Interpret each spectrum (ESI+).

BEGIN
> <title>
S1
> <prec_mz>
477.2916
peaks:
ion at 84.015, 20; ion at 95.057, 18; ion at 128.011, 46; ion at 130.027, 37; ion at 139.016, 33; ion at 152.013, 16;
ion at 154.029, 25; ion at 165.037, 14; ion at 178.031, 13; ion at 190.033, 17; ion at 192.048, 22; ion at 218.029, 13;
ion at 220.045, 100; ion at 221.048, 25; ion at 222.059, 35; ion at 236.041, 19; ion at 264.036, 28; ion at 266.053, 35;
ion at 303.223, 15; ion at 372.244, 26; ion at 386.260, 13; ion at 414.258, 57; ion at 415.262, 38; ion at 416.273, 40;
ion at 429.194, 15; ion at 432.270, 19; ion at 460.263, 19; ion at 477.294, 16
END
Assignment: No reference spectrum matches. No formula scored well. Mass differences fit NH3 to 460.263, CH3NO to 432.270. Retention 335 s.

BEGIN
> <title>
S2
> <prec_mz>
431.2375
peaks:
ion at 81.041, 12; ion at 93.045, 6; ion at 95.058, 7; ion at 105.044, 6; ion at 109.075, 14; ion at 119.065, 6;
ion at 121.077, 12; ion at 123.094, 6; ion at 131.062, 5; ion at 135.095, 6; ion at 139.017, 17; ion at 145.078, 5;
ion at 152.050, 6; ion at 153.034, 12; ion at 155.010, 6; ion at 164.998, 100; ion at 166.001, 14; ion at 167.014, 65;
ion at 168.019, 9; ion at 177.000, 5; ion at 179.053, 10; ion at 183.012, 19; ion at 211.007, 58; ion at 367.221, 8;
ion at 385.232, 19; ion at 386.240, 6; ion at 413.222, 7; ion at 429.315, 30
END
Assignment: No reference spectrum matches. No formula scored well. Mass differences fit CH2O2 to 385.232. Small ions: 105.044 C6H5N2+. Retention 336 s.

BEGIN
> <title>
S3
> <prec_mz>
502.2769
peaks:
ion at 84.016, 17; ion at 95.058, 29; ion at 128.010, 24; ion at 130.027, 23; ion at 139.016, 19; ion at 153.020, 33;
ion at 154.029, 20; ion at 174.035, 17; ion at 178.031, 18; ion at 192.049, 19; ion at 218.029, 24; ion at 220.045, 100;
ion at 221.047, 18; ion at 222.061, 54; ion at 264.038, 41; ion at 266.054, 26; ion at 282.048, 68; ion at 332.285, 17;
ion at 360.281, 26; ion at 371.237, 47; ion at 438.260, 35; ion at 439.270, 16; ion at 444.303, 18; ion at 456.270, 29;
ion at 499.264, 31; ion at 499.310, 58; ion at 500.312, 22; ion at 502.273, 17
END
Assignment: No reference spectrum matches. No formula scored well. Mass differences fit CH2O2 to 456.270, CH2O2 + H2O to 438.260. Retention 337 s.

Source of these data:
Source given for the study: Several mushrooms species
MS platform: impact HD
Run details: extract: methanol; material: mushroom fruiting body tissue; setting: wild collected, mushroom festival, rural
Study: Mount Pisgah Mushrooms 2019 Samples
Tags: Mushrooms, Mount Pisgah
